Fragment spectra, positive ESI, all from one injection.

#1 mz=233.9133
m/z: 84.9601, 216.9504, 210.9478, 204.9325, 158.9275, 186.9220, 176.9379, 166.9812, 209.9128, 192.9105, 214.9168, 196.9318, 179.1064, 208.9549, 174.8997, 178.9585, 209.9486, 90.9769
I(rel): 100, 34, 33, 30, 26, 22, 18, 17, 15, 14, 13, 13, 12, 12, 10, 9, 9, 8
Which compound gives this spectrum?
Likely inorganic or metal-containing ion. (p = 0.80). Elutes at 204 s.

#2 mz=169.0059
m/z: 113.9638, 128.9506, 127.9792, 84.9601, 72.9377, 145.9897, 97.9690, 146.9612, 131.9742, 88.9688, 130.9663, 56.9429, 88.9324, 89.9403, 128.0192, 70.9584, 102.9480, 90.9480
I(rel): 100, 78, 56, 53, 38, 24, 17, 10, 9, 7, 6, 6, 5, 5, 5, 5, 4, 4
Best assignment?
Likely inorganic or metal-containing ion. (p = 0.80). Elutes at 204 s.

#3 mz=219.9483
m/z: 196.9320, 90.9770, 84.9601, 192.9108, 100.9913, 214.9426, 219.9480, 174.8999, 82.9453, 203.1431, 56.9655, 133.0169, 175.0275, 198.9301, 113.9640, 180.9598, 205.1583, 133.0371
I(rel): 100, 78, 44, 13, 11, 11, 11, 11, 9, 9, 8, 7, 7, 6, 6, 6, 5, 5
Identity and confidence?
Likely inorganic or metal-containing ion. (p = 0.80). Elutes at 205 s.

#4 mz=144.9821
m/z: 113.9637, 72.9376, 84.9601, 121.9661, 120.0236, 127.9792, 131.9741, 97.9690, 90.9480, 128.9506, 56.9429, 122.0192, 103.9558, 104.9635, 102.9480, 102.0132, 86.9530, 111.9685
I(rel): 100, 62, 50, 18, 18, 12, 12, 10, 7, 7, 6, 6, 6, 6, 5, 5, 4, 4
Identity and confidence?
Likely inorganic or metal-containing ion. (p = 0.80). Elutes at 205 s.

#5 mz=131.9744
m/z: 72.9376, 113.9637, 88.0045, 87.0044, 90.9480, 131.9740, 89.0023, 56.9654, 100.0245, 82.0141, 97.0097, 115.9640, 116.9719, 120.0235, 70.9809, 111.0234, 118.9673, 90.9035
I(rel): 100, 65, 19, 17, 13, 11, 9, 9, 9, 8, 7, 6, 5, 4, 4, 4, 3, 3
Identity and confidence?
Probably not a sample metabolite as such: iron adduct ion, FeC2H6NO2+. (p = 0.97). Elutes at 206 s.

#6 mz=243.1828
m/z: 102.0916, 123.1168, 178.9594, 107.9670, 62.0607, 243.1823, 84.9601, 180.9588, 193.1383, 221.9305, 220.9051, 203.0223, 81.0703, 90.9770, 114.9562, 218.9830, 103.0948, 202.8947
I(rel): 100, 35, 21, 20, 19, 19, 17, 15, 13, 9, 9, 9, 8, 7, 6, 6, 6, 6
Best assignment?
By mass alone: 123.1168 C9H15+, 102.0916 C5H12NO+, 81.0703 C6H9+. Formula: undetermined. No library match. Elutes at 206 s.

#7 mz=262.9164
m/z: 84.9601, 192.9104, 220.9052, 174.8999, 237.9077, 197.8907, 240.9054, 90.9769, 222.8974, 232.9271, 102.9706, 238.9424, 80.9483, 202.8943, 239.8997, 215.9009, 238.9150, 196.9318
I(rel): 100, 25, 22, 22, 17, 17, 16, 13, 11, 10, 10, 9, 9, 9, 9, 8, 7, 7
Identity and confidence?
Likely inorganic or metal-containing ion. (p = 0.80). Elutes at 206 s.

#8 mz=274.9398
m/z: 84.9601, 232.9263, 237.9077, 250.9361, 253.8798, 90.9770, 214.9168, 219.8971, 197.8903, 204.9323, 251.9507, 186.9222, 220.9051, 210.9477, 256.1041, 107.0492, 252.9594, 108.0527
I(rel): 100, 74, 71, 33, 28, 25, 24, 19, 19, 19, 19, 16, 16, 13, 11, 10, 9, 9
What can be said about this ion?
Likely inorganic or metal-containing ion. (p = 0.65). Elutes at 206 s.

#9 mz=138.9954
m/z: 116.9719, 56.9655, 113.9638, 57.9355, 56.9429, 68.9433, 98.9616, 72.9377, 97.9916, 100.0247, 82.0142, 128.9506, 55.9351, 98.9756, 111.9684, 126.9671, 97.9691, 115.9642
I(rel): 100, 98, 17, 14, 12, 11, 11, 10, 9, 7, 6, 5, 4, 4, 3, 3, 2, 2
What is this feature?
Likely inorganic or metal-containing ion. (p = 0.80). Elutes at 207 s.

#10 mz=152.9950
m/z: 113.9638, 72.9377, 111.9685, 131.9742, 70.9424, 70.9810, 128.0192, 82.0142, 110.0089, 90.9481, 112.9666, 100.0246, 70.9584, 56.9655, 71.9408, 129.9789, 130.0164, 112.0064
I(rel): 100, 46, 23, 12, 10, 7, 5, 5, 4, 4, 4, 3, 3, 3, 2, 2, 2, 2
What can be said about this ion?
Likely inorganic or metal-containing ion. This scan alone may not settle the call. (p = 0.78). Elutes at 207 s.

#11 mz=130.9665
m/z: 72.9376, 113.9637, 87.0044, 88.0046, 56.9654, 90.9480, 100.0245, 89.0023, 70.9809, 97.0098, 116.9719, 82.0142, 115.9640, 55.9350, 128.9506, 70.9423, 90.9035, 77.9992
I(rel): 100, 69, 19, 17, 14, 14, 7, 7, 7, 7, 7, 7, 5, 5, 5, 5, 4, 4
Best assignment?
Likely inorganic or metal-containing ion. (p = 0.80). Elutes at 207 s.

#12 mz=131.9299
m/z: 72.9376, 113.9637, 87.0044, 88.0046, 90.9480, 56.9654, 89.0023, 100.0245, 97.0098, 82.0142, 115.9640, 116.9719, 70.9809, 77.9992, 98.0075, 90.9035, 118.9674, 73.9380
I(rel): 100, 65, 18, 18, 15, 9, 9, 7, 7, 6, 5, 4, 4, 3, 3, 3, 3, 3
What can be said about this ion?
Likely inorganic or metal-containing ion. (p = 0.80). Elutes at 207 s.

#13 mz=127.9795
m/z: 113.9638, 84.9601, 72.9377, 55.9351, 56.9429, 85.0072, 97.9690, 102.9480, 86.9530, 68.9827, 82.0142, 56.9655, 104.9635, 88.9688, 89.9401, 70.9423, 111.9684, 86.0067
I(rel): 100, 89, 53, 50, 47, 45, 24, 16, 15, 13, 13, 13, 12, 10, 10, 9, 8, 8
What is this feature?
Likely inorganic or metal-containing ion. (p = 0.80). Elutes at 208 s.

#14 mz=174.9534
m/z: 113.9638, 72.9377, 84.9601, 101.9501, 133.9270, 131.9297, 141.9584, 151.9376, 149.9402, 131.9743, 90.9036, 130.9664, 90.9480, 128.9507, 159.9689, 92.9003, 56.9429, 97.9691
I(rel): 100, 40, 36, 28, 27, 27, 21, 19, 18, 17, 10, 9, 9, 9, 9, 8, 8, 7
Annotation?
Likely inorganic or metal-containing ion. (p = 0.80). Elutes at 208 s.

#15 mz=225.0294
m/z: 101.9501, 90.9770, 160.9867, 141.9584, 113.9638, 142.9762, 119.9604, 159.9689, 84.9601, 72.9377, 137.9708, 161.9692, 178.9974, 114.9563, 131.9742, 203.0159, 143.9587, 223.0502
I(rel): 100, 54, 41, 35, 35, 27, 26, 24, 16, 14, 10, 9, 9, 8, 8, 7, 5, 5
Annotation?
Likely inorganic or metal-containing ion. (p = 0.80). Elutes at 209 s.

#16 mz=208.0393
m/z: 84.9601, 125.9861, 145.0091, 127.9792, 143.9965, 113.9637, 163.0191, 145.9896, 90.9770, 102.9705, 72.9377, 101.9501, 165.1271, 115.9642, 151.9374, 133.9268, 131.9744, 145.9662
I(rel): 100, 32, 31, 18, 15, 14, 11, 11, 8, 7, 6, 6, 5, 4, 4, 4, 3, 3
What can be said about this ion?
Likely inorganic or metal-containing ion. (p = 0.65). Elutes at 209 s.

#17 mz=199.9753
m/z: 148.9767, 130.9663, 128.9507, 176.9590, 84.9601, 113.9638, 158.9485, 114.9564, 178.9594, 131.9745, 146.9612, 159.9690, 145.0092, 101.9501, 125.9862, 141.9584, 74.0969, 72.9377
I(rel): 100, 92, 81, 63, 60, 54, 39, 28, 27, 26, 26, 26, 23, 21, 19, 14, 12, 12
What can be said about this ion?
Likely inorganic or metal-containing ion. (p = 0.80). Elutes at 210 s.

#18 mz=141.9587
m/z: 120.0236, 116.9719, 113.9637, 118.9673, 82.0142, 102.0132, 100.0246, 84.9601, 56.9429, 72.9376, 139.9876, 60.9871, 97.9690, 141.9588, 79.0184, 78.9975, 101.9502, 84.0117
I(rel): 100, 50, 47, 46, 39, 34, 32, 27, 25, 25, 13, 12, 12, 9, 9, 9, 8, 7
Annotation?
Losses from the precursor: CO to 113.9637, CO2 to 97.9690. Formula: undetermined. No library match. Elutes at 210 s.

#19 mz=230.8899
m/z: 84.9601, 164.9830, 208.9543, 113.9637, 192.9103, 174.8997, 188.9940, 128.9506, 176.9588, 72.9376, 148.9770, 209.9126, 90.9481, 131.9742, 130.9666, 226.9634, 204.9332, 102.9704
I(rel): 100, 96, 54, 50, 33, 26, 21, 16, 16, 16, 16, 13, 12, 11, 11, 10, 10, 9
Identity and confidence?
Formula: undetermined. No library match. Elutes at 210 s.

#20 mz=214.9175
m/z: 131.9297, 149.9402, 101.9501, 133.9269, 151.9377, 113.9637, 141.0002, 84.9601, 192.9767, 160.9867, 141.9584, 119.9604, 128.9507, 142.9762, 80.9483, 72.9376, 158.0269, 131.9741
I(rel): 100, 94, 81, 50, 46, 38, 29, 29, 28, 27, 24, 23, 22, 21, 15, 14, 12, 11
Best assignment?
Likely inorganic or metal-containing ion. (p = 0.80). Elutes at 210 s.

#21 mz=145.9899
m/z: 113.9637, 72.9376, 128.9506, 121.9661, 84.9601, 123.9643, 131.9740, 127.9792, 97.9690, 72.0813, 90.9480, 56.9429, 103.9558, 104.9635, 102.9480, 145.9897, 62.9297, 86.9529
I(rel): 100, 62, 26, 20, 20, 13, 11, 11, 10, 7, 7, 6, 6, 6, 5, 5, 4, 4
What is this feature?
Likely inorganic or metal-containing ion. (p = 0.80). Elutes at 211 s.

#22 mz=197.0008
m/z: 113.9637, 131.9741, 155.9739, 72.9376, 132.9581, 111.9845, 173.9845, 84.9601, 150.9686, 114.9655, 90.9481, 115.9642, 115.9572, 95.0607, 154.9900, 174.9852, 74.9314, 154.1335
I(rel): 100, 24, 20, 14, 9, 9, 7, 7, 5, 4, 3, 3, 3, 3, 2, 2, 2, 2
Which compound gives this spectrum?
Likely inorganic or metal-containing ion. (p = 0.80). Elutes at 212 s.

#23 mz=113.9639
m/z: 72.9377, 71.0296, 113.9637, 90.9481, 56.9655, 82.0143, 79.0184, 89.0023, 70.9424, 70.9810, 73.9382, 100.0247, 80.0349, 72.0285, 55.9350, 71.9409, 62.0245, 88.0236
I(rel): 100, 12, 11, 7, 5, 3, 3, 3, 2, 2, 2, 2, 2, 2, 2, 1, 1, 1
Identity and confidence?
Likely inorganic or metal-containing ion. (p = 0.80). Elutes at 212 s.

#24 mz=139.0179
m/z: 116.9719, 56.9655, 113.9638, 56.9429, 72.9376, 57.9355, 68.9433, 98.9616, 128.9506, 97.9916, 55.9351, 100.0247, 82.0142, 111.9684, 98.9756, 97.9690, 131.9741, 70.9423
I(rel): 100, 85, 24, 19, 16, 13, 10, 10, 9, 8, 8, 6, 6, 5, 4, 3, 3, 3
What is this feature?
Likely inorganic or metal-containing ion. (p = 0.80). Elutes at 212 s.

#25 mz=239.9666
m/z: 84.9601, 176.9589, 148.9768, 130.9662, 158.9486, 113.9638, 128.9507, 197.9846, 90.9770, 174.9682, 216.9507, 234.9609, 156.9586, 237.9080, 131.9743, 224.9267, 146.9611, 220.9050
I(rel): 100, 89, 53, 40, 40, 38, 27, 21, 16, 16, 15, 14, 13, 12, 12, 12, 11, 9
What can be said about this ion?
Likely inorganic or metal-containing ion. (p = 0.65). Elutes at 216 s.

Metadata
Sample origin: Nelumbo nucifera
MS platform: Q Exactive
Study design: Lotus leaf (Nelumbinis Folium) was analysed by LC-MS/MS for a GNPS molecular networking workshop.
Method: Q Exactive
Material: leaf
Data set: Workshop molecular network
